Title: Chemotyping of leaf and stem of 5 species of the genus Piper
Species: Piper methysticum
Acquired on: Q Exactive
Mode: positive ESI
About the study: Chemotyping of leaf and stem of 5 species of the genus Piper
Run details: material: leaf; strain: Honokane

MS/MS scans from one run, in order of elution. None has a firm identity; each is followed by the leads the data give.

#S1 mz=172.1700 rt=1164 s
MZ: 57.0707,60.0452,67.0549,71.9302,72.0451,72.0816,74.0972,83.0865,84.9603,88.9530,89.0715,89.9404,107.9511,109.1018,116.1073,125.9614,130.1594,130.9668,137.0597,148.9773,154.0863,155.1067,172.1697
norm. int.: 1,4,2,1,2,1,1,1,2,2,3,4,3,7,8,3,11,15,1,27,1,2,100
Composition C10H22NO+; not identified further.

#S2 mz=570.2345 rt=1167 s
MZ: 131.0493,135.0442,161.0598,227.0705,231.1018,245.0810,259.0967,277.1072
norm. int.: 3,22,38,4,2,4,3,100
ion: -,C8H7O2+,C10H9O2+,-,-,C14H13O4+,-,C15H17O5+
Tentative composition C30H36NO10+. (p = 0.82)

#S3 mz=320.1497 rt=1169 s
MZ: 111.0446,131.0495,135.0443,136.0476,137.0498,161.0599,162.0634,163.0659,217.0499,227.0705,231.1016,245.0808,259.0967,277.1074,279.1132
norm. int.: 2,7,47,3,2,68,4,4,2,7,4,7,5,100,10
ion: -,C9H7O+,C8H7O2+,-,-,C10H9O2+,-,-,-,C14H11O3+ (loss of C3H11NO2),-,C14H13O4+ (loss of C3H9NO),C15H15O4+ (loss of C2H7NO),C15H17O5+ (loss of C2H5N),-
Tentative composition C17H22NO5+. (p = 0.59)

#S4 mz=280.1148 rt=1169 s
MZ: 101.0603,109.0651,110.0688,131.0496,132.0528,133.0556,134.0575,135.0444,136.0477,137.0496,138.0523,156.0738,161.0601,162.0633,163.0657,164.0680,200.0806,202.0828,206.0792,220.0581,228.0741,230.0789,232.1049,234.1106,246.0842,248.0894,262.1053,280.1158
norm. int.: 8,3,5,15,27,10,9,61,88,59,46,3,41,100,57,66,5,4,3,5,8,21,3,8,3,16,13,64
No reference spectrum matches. No confident formula. Mass differences fit H2O to 262.1053, CH4O to 248.0894. Low-mass fragments fit 101.0603 C5H9O2+.

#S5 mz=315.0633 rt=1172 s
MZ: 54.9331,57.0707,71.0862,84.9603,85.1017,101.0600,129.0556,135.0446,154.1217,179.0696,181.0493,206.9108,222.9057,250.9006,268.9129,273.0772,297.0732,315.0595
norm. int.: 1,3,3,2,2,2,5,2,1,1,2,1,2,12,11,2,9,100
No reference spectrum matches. No confident formula. Low-mass fragments fit 101.0600 C5H9O2+, 85.1017 C6H13+.

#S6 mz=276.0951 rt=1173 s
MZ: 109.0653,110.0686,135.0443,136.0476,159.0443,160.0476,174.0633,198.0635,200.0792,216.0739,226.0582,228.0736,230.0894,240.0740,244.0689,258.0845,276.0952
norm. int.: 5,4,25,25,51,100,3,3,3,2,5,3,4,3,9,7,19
Tentative composition C15H15O5+. What was isolated is the M+1 isotope of that ion.

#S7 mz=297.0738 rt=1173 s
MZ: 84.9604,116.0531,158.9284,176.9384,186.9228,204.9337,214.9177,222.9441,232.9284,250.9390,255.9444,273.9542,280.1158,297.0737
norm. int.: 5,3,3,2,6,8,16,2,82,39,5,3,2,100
Composition C15H14NaO5+; not identified further. This ion alone may not settle the call. Much of the strong signal is not assigned to this ion.

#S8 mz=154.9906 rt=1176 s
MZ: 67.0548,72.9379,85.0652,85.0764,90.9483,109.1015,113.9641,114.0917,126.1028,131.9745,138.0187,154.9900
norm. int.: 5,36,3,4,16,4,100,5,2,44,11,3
Likely inorganic or metal-containing ion. (p = 0.80)

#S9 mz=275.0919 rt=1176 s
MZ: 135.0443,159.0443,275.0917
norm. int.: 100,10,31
ion: C8H7O2+,C10H7O2+,C15H15O5+ precursor
C15H15O5+; most likely C15H14O5 as [M+H]+. No structure assigned. (p = 0.81).
Structure candidates for C15H14O5 [M+H]+, most likely first: 6-[2-(1,3-benzodioxol-5-yl)ethyl]-4-methoxypyran-2-one, COc1cc(CCc2ccc3c(c2)OCO3)oc(=O)c1, p=0.13; none of these, p=0.87

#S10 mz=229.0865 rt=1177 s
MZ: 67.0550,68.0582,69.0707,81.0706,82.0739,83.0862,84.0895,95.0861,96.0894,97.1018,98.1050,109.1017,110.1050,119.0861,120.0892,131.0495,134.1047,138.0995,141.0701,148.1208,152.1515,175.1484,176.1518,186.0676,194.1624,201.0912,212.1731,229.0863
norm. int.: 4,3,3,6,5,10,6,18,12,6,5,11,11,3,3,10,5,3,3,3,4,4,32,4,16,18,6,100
Composition C14H13O3+; not identified further.

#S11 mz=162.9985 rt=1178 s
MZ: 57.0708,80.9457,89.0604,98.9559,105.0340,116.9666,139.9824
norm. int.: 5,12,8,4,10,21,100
Likely inorganic or metal-containing ion. (p = 0.80)

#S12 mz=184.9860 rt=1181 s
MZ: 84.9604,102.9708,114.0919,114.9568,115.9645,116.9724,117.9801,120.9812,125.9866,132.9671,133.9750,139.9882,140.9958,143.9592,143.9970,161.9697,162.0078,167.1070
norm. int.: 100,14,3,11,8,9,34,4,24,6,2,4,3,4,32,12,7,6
Likely inorganic or metal-containing ion. (p = 0.80)

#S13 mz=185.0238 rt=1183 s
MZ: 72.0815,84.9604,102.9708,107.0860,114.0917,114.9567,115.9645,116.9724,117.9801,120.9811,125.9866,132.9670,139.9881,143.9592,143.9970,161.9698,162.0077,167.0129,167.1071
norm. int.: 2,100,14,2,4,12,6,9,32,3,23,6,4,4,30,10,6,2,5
Likely inorganic or metal-containing ion. (p = 0.80)

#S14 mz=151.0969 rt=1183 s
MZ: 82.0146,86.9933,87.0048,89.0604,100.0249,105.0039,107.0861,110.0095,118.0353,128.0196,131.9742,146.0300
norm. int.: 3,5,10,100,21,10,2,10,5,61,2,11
ion: -,-,-,C4H9O2+ (piece *CCOCCO),-,-,-,-,-,-,-,-
Likely Triethylene glycol, OCCOCCOCCO (C6H14O4, [M+H]+). Class: Organooxygen compounds. (p = 0.80).
Structure candidates for C6H14O4 [M+H]+, most likely first: Triethylene glycol, OCCOCCOCCO, p=0.80; none of these, p=0.20

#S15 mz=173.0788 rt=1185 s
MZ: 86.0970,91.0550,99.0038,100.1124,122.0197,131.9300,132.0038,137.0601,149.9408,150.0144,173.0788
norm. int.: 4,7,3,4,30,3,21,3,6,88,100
Composition C6H14NaO4+; not identified further. This ion alone may not settle the call. Much of the strong signal is not assigned to this ion.

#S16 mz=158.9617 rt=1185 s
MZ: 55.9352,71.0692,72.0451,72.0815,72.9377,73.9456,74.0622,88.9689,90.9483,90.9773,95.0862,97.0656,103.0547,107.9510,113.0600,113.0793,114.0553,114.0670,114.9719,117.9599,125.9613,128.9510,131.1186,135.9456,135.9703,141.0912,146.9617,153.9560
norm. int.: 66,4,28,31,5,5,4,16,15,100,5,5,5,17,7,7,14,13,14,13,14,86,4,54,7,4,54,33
Likely inorganic or metal-containing ion. (p = 0.80)

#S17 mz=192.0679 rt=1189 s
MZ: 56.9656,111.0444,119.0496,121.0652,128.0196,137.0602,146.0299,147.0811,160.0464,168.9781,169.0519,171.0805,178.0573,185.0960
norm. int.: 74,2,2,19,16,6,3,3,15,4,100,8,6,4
Probably not a sample metabolite as such: calcium adduct ion, CaC7H15NONa+. (p = 0.53)

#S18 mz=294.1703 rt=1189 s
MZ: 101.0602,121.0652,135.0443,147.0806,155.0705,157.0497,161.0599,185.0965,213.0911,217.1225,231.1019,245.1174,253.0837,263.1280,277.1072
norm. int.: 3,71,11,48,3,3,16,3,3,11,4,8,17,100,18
ion: -,C8H9O+,C8H7O2+,C10H11O+,-,-,C10H9O2+,-,-,C14H17O2+ (loss of C2H7NO2),-,C15H17O3+ (loss of CH7NO),-,C15H19O4+ (loss of CH5N),-
Tentative composition C16H24NO4+. (p = 0.59)

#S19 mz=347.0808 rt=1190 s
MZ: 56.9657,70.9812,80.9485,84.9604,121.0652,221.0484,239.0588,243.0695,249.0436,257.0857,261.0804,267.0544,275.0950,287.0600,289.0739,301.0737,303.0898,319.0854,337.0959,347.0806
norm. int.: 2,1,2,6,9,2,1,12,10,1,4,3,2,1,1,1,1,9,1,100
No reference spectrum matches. Ranked ion formulas (unconfirmed): C14H19O8S+ (66% of fragment height). Mass differences fit CO to 319.0854, C3H2O3 to 261.0804. Low-mass fragments fit 121.0652 C8H9O+.
